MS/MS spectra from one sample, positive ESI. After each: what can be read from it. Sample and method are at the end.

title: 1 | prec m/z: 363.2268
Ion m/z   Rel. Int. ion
363.2265  999       C20H31N2O4+ (precursor)
207.0741  277       C10H11N2O3+
161.0711  77        C9H9N2O+
150.0548  60        C8H8NO2+
346.1979  56        C20H28NO4+
361.1814  38
318.2006  37
189.0650  30        C10H9N2O2+
145.0716  28
195.0738  27        C9H11N2O3+
164.0688  27        C9H10NO2+
343.1678  26
149.0967  25        C10H13O+
327.2300  24
206.0806  23        C11H12NO3+
162.0527  21        C9H8NO2+
190.0490  20        C10H8NO3+
295.1661  18
134.0582  18        C8H8NO+
339.1993  18
188.0715  17        C11H10NO2+
208.0843  17
343.2442  17
315.1514  16
207.1168  16
178.0467  15
281.1953  15
349.1942  15
//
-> Ion formula probably C20H31N2O4+. This scan alone may not settle the call. Confidence 0.73. Retention time: 315 s.

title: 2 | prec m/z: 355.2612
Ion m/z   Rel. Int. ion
355.2622  999       C24H35O2+ (precursor)
353.2472  342
159.1167  144       C12H15+
337.1777  132
337.2474  129       C24H33O+
335.2359  125
245.1511  118       C16H21O2+
173.1307  116       C13H17+
199.1487  105       C15H19+
185.1332  97        C14H17+
143.0847  87        C11H11+
271.1687  85        C18H23O2+
171.1163  80        C13H15+
297.1812  69        C20H25O2+
147.1151  68        C11H15+
213.1587  67
161.1324  65        C12H17+
157.0995  64        C12H13+
227.1433  63        C16H19O+
183.1122  62
145.1005  61        C11H13+
253.1569  56        C18H21O+
239.1748  51
175.1141  50
181.1187  50
317.2234  48
247.1686  47        C16H23O2+
81.0703   46        C6H9+
//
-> Composition C24H35O2+; not identified further. This scan alone may not settle the call. Confidence 0.97. Retention time: 303 s.

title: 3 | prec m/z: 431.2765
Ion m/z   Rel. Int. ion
431.2743  999       C24H40NaO5+ (precursor)
355.2602  296
429.2575  150
373.2716  139
429.2984  94
413.3073  86
391.2774  77
395.2937  63
375.2721  56
414.3073  49
413.2656  49        C24H38NaO4+
337.2521  48
411.2841  48
257.1873  44
412.2950  43
319.2444  41        C17H35O5+
147.1159  40        C11H15+
197.1296  39
171.1168  38        C13H15+
392.2889  38
261.1854  38        C17H25O2+
107.0871  34
241.1964  34        C18H25+
247.1766  33
400.2387  33
283.1761  32
356.2673  32
379.2607  32
//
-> Composition C24H40NaO5+; not identified further. This scan alone may not settle the call. Confidence 0.97. Retention time: 314 s.

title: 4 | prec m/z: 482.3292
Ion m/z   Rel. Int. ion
353.1990  999
335.1890  853
446.3089  755       C27H44NO2S+
482.3289  753       C27H48NO4S+ (precursor)
428.2982  526       C27H42NOS+
75.0269   329       C3H7S+
464.3186  292       C27H46NO3S+
371.2086  270
479.2902  244
92.0534   236       C3H10NS+
480.3017  219
336.1935  212
447.3049  202
95.0851   178       C7H11+
359.2083  175
464.2283  175
434.3174  173
161.1302  151       C12H17+
337.2531  149
479.2282  149
213.1646  146
433.2120  144
463.2560  144
177.0885  141       C11H13O2+
135.1153  136       C10H15+
165.0942  136       C7H17O2S+
364.1666  127
413.3070  127
//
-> [M+H]+ of C27H47NO4S; a weak lead is CSCCNC(=O)CCC(C)C1CCC2C3C(O)CC4CC(O)CCC4(C)C3CC(O)C12C or something close to it. This scan alone may not settle the call. Confidence 0.52. Retention time: 318 s.
Candidates for C27H47NO4S [M+H]+, with the chance of each: CSCCNC(=O)CCC(C)C1CCC2C3C(O)CC4CC(O)CCC4(C)C3CC(O)C12C 0.37; CSCCNC(=O)CCC(C)C1CCC2C3C(O)C(O)C4CC(O)CCC4(C)C3CCC12C 0.11; none of these 0.52

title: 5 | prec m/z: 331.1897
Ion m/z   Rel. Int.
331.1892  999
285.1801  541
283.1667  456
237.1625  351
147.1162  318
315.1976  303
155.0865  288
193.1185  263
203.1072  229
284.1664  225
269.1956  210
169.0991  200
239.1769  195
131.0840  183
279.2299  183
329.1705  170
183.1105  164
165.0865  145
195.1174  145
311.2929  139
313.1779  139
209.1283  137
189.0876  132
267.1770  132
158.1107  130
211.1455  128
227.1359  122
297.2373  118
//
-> C20H27O4+; most likely C20H26O4 as [M+H]+. No structure assigned. Retention time: 304 s.

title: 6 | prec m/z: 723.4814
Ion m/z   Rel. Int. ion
355.2622  999
373.2709  941
315.1949  420
391.2801  307
353.2466  294
389.2685  234
374.2751  232
356.2661  225
269.1899  205       C19H25O+
371.2548  146
337.2523  127
316.1961  112
335.2359  96
297.1833  94
159.1155  79
390.2649  77
354.2456  69
270.1902  68
173.1295  63
147.1147  59
195.1160  59        C15H15+
319.2397  57
723.4780  57        C42H68NaO8+ (precursor)
372.2553  56
299.2040  55
391.2103  55
199.1452  54
119.0864  51        C9H11+
//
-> Ion formula probably C42H68NaO8+. This scan alone may not settle the call. Confidence 0.55. Retention time: 305 s.

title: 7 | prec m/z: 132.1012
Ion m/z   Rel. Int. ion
86.0971   999       C5H12N+
132.1026  619       C6H14NO2+ (precursor)
87.1001   136
113.9623  68
103.9791  45
//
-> [M+H]+ of C6H13NO2; a weak lead is Leucine, CC(C)CC(N)C(=O)O or something close to it. Confidence 0.61. Retention time: 319 s.
Candidates for C6H13NO2 [M+H]+, with the chance of each: Leucine, CC(C)CC(N)C(=O)O 0.61; Isoleucine, CCC(C)C(N)C(=O)O 0.07; none of these 0.32

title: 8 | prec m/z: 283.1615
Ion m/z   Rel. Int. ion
224.1235  999       C10H19NNaO3+
233.1302  424
242.1345  299       C10H21NNaO4+
260.1494  255
274.1541  232
206.1177  184       C12H16NO2+
215.1188  184
221.1509  125
229.1229  108
283.1608  108       C12H24N2NaO4+ (precursor)
254.1484  101
263.1518  97
191.1047  95
265.1503  92        C12H22N2NaO3+
247.1645  88        C11H23N2O4+
130.0929  81
135.0457  81
190.0922  81
150.0577  74
225.1299  72
110.0705  71
223.1224  71
156.0743  69
195.0714  65        C7H12N2NaO3+
238.1629  65
253.8969  65
228.1328  64
243.1586  62
//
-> Ion formula probably C12H24N2NaO4+. This scan alone may not settle the call. Confidence 0.83. Retention time: 316 s.

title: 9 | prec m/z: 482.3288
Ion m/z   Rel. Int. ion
428.2982  999       C27H42NOS+
446.3084  678       C27H44NO2S+
482.3317  624       C27H48NO4S+ (precursor)
464.3208  410       C27H46NO3S+
447.3118  284
337.2502  235       C24H33O+
480.2931  235
463.2955  203
480.2343  179
480.3381  179
133.0958  177
429.2957  154
479.2753  154
119.0864  151       C9H11+
465.3257  147
317.1756  140       C16H29O4S+
279.2385  137
449.2955  137
461.2966  137
115.0746  135       C6H11O2+
145.1018  133       C11H13+
430.2958  133       C23H44NO4S+
201.1642  128
434.3246  119       C26H44NO4+
336.1871  116
463.2646  114
147.1220  112
241.1870  112
//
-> [M+H]+ of C27H47NO4S; a weak lead is CSCCNC(=O)CCC(C)C1CCC2C3C(O)CC4CC(O)CCC4(C)C3CC(O)C12C or something close to it. Class: Steroids and steroid derivatives. This scan alone may not settle the call. Confidence 0.52. Retention time: 317 s.
Candidates for C27H47NO4S [M+H]+, with the chance of each: CSCCNC(=O)CCC(C)C1CCC2C3C(O)CC4CC(O)CCC4(C)C3CC(O)C12C 0.37; CSCCNC(=O)CCC(C)C1CCC2C3C(O)C(O)C4CC(O)CCC4(C)C3CCC12C 0.11; none of these 0.52

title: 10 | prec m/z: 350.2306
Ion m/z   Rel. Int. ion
315.1928  999       C20H27O3+
269.1884  870       C19H25O+
251.1768  455       C19H23+
316.1945  299
195.1147  212
305.2110  195       C19H29O3+
297.1815  176       C20H25O2+
209.1335  111
332.2166  107       C20H30NO3+
331.1905  95
270.1931  94
175.1115  93        C12H15O+
182.1094  92
157.1029  90
143.0838  75        C11H11+
271.1659  75        C18H23O2+
183.1133  72
223.1470  69        C17H19+
181.0980  64
335.2345  58
222.1397  57
252.1834  57
211.1475  56
303.1940  55        C19H27O3+
189.1223  53
333.2248  53
185.1237  52
185.0890  50
//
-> [M+NH4]+ of C20H28O4; a weak lead is CC(C)(O)c1ccc2c(c1)C(O)CC1C(C)(C(=O)O)CCCC21C or something close to it. Confidence 0.61. Retention time: 303 s.
Candidates for C20H28O4 [M+NH4]+, with the chance of each: CC(C)(O)c1ccc2c(c1)C(O)CC1C(C)(C(=O)O)CCCC21C 0.27; CC(CO)c1ccc2c(c1)C(O)CC1C(C)(C(=O)O)CCCC21C 0.12; 1beta,7beta-Dihydroxydehydroabietic acid, CC(C)c1ccc2c(c1)C(O)CC1C(C)(C(=O)O)CCC(O)C21C 0.05; CC(C)(O)c1ccc2c(c1)CCC1C(C)(C(=O)O)CCC(O)C21C 0.03; CC(O)(CO)c1ccc2c(c1)CCC1C(C)(C(=O)O)CCCC21C 0.03; none of these 0.50

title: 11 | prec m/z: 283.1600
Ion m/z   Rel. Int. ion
224.1243  999       C10H19NNaO3+
215.1180  677
233.1270  410
251.1376  263       C11H20N2NaO3+
274.1530  223
272.1556  203
263.1438  155
206.1129  146       C10H17NNaO2+
121.1043  136
165.0759  101
215.0770  90
233.0777  87
147.1171  85        C11H15+
214.1140  85
228.1385  81
168.0734  79
197.1065  79
170.0779  74        C6H13NNaO3+
133.0416  63
164.0785  62
199.0908  62        C8H16NaO4+
155.0291  60        C5H8NaO4+
171.0669  56
202.1150  56
254.1458  56
159.1157  54
174.0965  54
189.0733  54
//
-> Ion formula probably C12H24N2NaO4+. This scan alone may not settle the call. Confidence 0.78. Retention time: 310 s.

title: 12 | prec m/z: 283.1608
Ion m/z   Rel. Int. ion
224.1239  999       C10H19NNaO3+
233.1317  477
215.1158  289
260.1434  256
274.1566  250
251.1334  194       C11H20N2NaO3+
272.1555  184
206.1125  153       C10H17NNaO2+
263.1581  142
242.1316  132
184.0958  97        C9H14NO3+
187.0886  97
271.1287  89
250.9397  85
227.1702  83        C10H24N2NaO2+
217.0754  81
255.2079  78
251.7854  76
227.2218  74
167.0837  72
183.0870  72
248.2514  72
262.1369  70
211.0551  68
115.9754  66
123.1184  66
153.0676  66
195.1220  66
//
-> Ion formula probably C12H24N2NaO4+. This scan alone may not settle the call. Confidence 0.83. Retention time: 312 s.

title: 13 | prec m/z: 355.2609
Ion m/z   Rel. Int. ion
355.2600  999       C24H35O2+ (precursor)
353.2445  422
159.1156  144       C12H15+
161.1327  119       C12H17+
245.1506  117       C16H21O2+
157.0996  111       C12H13+
145.0998  107       C11H13+
337.2481  98        C24H33O+
271.1676  94        C18H23O2+
133.1019  84        C10H13+
171.1147  74        C13H15+
335.2333  71
197.1298  66        C15H17+
119.0834  64        C9H11+
183.1140  64        C14H15+
199.1458  63        C15H19+
227.1421  62        C16H19O+
147.1131  57
253.1565  56        C18H21O+
173.1306  53        C13H17+
93.0685   50        C7H9+
337.1761  50
213.1602  45
135.1184  44
131.0846  42        C10H11+
209.1325  42        C16H17+
195.1384  40        C12H19O2+
187.1492  40        C14H19+
//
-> Composition C24H35O2+; not identified further. Class: Steroids and steroid derivatives. Confidence 0.95. Retention time: 306 s.

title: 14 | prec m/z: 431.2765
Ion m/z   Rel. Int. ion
431.2797  999       C24H40NaO5+ (precursor)
355.2589  390
373.2723  261
413.3044  251
429.2934  169
411.2740  158
147.1145  150
429.2532  150
374.2697  127
391.2772  116
337.2470  115
209.1516  98
356.2660  98
157.1030  80
171.1162  78        C13H15+
223.1414  74
227.1424  68        C16H19O+
249.1583  66
133.0996  61
125.0960  58        C8H13O+
131.0832  58
139.1110  57        C9H15O+
257.1855  54        C16H26NaO+
213.1600  53
410.2593  52
159.1224  51
225.0881  51
400.7398  51
//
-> Composition C24H40NaO5+; not identified further. This scan alone may not settle the call. Confidence 0.96. Retention time: 311 s.

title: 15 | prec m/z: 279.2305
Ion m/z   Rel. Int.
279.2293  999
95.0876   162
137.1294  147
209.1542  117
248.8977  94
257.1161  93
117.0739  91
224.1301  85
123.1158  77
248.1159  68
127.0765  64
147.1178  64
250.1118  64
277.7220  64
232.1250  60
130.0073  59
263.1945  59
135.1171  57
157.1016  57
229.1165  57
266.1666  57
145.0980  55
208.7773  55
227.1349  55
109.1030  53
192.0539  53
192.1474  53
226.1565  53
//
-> Ion formula probably C18H31O2+. Retention time: 318 s.

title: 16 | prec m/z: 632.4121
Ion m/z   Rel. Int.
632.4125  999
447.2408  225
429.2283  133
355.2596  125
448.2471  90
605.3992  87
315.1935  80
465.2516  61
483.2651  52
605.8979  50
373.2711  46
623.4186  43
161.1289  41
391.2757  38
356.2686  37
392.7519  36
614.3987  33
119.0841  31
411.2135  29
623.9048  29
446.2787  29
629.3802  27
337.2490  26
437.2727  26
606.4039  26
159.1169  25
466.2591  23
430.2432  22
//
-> Neutral losses: H2O to 614.3987, HCN to 605.3992. Retention time: 311 s.

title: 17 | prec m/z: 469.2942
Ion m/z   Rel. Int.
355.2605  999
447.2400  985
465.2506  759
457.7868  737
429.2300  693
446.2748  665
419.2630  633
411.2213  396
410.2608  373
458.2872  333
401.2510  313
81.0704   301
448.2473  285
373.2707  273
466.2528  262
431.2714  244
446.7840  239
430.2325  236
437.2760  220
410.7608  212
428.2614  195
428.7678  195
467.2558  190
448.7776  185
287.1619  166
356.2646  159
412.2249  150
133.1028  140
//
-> By mass alone: 81.0704 C6H9+. Retention time: 299 s.

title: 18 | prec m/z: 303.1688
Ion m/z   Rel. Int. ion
303.1678  999       C17H23N2O3+ (precursor)
243.1480  536       C15H19N2O+
215.1179  140       C13H15N2O+
230.1404  100
244.1481  56
229.1309  53        C14H17N2O+
228.1246  46
288.1466  46
180.1042  44
124.0759  40        C7H10NO+
227.1150  39        C14H15N2O+
224.1196  39
197.1102  38
213.1003  33        C13H13N2O+
242.1315  33
166.0847  33        C9H12NO2+
214.1155  28
199.0883  27
186.1140  26
198.1273  26        C14H16N+
231.1407  25
202.1242  24
148.0725  23
245.1546  23
183.1015  22        C10H15O3+
274.1582  22
//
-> [M+H]+ of C17H22N2O3; a weak lead is CCC1=C(C)C(=O)NC1=Cc1[nH]c(C)c(CCC(=O)O)c1C or something close to it. Class: Tetrapyrroles and derivatives. Confidence 0.51. Retention time: 297 s.
Candidates for C17H22N2O3 [M+H]+, with the chance of each: CCC1=C(C)C(=O)NC1=Cc1[nH]c(C)c(CCC(=O)O)c1C 0.20; CCC1=C(CC)C(=Cc2[nH]cc(CCC(=O)O)c2C)NC1=O 0.04; CCC1=C(C)C(=O)NC1=Cc1cc(C)c(CCCC(=O)O)[nH]1 0.03; none of these 0.73

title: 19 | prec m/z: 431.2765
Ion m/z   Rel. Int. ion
431.2760  999       C24H40NaO5+ (precursor)
355.2609  299
373.2723  168
337.2488  108
429.2618  102
391.2908  86
147.1164  73        C11H15+
356.2616  70
411.2827  70
135.1169  70        C10H15+
374.2736  66
187.1408  65
396.2961  64
413.2962  58
213.1701  54
161.1317  51        C12H17+
137.0960  47        C9H13O+
173.1259  47
199.1481  47        C15H19+
429.2166  46
171.1157  44        C13H15+
401.7605  43
175.1090  40
195.1145  40
413.3377  40
153.1206  39
271.2064  39        C19H27O+
134.0284  38
//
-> Ion formula probably C24H40NaO5+. Confidence 0.58. Retention time: 310 s.

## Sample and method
Organism or sample type: Mus musculus
MS platform: maXis
Study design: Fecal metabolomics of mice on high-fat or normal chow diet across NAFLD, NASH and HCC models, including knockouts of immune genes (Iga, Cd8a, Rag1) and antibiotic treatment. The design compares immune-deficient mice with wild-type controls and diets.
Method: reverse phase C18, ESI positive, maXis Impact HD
Treatment: high-fat diet
Health: FVB, NASH driven HCC, no IgA
Material: feces
Genotype: Iga knockout
Strain: FVB
Time: 5 months
Antibiotics: none
Extract: ethanol-water (9:1)
Data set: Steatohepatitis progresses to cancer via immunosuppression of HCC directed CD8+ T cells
